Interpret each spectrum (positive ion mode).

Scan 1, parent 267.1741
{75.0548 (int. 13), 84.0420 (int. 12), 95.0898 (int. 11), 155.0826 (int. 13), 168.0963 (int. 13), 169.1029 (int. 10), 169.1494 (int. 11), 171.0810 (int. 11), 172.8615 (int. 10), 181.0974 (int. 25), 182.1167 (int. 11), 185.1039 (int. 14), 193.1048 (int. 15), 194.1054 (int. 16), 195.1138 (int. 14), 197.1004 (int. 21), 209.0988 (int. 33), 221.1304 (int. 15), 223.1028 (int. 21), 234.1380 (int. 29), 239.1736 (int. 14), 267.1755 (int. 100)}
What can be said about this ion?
Mass differences fit C2H6O to 221.1304. Low-mass fragments fit 75.0548 C2H7N2O+. Retention time: 14.3 min.

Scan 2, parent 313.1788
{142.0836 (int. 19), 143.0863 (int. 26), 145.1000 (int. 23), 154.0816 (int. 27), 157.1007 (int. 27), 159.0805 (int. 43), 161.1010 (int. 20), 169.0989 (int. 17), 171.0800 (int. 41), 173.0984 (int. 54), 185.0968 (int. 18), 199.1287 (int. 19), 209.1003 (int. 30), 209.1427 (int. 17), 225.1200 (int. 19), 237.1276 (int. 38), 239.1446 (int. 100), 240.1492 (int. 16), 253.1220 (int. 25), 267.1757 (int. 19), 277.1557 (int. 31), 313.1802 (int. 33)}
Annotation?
Tentative composition C20H25O3+. (p = 0.83). Retention time: 14.4 min.
Possible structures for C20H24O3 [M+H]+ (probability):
- CC12C=CC(=O)C=C1C(CO)=CC1C2CCC2(C)C(=O)CCC12 (0.10)
- C=C1CC2C(C(O)CC3(C)C(=O)CCC23)C2(C)C=CC(=O)C=C12 (0.06)
- something else (0.84)
Assigned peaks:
- m/z 143.0863 C11H11+
- m/z 145.1000 C11H13+
- m/z 157.1007 C12H13+
- m/z 159.0805 C11H11O+
- m/z 169.0989 C13H13+
- m/z 171.0800 C12H11O+
- m/z 185.0968 C13H13O+
- m/z 237.1276 C17H17O+
- m/z 239.1446 C17H19O+
- m/z 253.1220 C17H17O2+
- m/z 267.1757 C19H23O+
- m/z 277.1557 C20H21O+
- m/z 313.1802 C20H25O3+ precursor

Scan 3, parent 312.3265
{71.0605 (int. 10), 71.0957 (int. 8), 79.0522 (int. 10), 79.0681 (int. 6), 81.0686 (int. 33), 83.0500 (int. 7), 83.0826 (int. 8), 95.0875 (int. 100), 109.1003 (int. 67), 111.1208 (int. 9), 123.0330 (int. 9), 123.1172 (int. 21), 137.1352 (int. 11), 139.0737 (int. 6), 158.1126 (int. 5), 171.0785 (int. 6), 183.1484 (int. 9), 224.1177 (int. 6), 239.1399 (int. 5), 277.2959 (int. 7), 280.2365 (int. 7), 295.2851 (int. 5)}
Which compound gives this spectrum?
Low-mass fragments fit 71.0605 C3H7N2+. Retention time: 15.1 min.

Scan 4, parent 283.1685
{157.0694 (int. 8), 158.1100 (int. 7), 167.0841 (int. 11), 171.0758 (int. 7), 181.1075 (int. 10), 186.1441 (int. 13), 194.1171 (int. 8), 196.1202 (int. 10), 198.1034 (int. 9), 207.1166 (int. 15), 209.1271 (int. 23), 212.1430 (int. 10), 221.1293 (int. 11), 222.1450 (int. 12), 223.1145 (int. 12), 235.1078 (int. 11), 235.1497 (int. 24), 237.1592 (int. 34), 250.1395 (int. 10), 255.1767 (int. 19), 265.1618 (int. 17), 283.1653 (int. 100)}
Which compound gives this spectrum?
Tentative composition C19H23O2+. Retention time: 14.3 min.

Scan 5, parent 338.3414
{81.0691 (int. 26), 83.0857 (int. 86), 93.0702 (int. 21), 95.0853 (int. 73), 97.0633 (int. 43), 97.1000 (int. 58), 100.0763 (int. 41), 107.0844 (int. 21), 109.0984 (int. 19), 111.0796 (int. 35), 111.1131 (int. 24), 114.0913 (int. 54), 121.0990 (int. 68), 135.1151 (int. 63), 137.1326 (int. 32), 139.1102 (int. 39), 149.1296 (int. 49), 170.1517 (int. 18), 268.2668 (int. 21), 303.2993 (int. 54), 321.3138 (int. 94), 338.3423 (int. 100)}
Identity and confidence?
A weak lead: FA 22:1 amide, C22H43NO, [M+H]+. (p = 0.56). Retention time: 14.2 min.
Assigned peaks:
- m/z 81.0691 C6H9+
- m/z 83.0857 C6H11+
- m/z 93.0702 C7H9+
- m/z 95.0853 C7H11+
- m/z 97.0633 C6H9O+
- m/z 97.1000 C7H13+
- m/z 100.0763 C5H10NO+
- m/z 107.0844 C8H11+
- m/z 111.0796 C7H11O+
- m/z 114.0913 C6H12NO+
- m/z 121.0990 C9H13+
- m/z 135.1151 C10H15+
- m/z 137.1326 C10H17+
- m/z 139.1102 C9H15O+
- m/z 170.1517 C10H20NO+
- m/z 321.3138 C22H41O+
- m/z 338.3423 C22H44NO+ precursor

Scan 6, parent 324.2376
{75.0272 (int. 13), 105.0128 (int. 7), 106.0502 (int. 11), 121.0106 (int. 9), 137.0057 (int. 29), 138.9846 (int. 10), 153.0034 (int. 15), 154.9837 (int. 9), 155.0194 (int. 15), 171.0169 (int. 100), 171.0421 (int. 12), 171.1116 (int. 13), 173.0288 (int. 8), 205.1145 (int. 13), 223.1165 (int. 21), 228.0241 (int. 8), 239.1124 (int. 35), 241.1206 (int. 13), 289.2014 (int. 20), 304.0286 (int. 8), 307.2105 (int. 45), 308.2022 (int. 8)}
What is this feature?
Mass differences fit NH3 to 307.2105, H2O + NH3 to 289.2014. Retention time: 18.5 min.

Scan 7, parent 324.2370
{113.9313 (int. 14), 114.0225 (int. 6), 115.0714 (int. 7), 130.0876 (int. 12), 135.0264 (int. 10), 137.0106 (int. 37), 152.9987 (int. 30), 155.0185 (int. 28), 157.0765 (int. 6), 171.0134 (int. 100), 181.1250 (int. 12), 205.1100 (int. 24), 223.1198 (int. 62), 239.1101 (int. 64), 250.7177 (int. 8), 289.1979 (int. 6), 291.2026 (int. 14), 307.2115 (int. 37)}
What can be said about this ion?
Mass differences fit NH3 to 307.2115. Retention time: 19.9 min.

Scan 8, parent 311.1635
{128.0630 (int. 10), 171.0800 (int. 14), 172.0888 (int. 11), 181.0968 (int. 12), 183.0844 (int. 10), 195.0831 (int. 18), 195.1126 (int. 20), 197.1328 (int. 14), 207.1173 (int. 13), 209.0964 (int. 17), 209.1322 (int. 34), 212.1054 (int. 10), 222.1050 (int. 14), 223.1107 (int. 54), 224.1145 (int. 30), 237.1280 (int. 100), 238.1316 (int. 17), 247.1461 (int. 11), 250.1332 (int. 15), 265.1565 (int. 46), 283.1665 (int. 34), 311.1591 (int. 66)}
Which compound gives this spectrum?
Mass differences fit CO to 283.1665, CH2O2 to 265.1565, CH2O2 + H2O to 247.1461. Retention time: 14.3 min.

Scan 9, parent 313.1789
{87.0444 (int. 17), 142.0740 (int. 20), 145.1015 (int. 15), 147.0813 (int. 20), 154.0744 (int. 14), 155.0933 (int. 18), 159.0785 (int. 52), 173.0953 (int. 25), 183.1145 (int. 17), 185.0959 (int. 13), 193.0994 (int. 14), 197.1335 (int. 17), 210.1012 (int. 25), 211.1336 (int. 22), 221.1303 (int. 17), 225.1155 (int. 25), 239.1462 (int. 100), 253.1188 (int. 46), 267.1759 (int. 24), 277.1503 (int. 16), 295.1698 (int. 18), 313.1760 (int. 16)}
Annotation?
Tentative composition C20H25O3+. (p = 0.80). Retention time: 13.5 min.
Possible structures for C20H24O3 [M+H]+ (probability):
- Jatrophone, CC1=CC2=CC(C)CC23OC(=C(C)C3=O)CC(C)(C)C=CC1=O (0.21)
- something else (0.79)
Assigned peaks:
- m/z 87.0444 C4H7O2+
- m/z 145.1015 C11H13+
- m/z 147.0813 C10H11O+
- m/z 159.0785 C11H11O+
- m/z 173.0953 C12H13O+
- m/z 183.1145 C14H15+
- m/z 185.0959 C13H13O+
- m/z 193.0994 C15H13+
- m/z 197.1335 C15H17+
- m/z 211.1336 C12H19O3+
- m/z 221.1303 C17H17+
- m/z 253.1188 C17H17O2+
- m/z 267.1759 C19H23O+
- m/z 295.1698 C20H23O2+
- m/z 313.1760 C20H25O3+ precursor

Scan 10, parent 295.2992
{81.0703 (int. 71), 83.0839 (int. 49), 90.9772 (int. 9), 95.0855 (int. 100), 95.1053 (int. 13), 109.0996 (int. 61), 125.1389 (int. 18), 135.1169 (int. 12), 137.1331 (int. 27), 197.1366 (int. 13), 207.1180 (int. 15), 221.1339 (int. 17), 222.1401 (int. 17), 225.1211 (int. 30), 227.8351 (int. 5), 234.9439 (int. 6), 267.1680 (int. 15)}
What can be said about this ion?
Tentative composition C20H39O+. (p = 0.61). Retention time: 15.1 min.
Possible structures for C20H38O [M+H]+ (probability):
- 9R,10S-Epoxy-6Z-eicosene, CCCCCC=CCC1OC1CCCCCCCCCC (0.13)
- 3,7,11,15-tetramethylhexadec-1-yn-3-ol, C#CC(C)(O)CCCC(C)CCCC(C)CCCC(C)C (0.04)
- CC(C)CCCC(C)C1CCC2C(C)(CO)CCCC12C (0.03)
- something else (0.80)
Assigned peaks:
- m/z 81.0703 C6H9+
- m/z 83.0839 C6H11+
- m/z 95.0855 C7H11+
- m/z 109.0996 C8H13+
- m/z 135.1169 C10H15+
- m/z 137.1331 C10H17+

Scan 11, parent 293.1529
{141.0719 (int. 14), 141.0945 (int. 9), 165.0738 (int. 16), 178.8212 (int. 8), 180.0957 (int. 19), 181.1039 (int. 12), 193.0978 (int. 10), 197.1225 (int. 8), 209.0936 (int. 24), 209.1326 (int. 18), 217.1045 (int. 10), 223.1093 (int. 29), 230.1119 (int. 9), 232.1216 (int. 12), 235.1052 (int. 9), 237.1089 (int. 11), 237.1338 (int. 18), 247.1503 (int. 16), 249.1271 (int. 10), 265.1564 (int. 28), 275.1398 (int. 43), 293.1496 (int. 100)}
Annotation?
Tentative composition C20H21O2+. Retention time: 14.3 min.

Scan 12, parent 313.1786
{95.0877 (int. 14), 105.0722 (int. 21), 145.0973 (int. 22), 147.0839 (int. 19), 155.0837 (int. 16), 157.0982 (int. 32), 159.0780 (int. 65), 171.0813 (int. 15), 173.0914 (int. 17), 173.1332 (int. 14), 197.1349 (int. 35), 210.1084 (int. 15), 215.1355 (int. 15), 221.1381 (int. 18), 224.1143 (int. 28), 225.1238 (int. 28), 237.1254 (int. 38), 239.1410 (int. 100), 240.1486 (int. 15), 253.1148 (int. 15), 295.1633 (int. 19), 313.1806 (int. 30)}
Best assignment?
Tentative composition C20H25O3+. Much of the strong signal is not assigned to this ion. Retention time: 15.7 min.

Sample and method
Organism: Euphorbia cyparissias
Instrument: Maxis II q-TOF
Preparation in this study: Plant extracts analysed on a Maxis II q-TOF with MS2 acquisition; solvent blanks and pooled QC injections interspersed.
Data set: Various plant parts
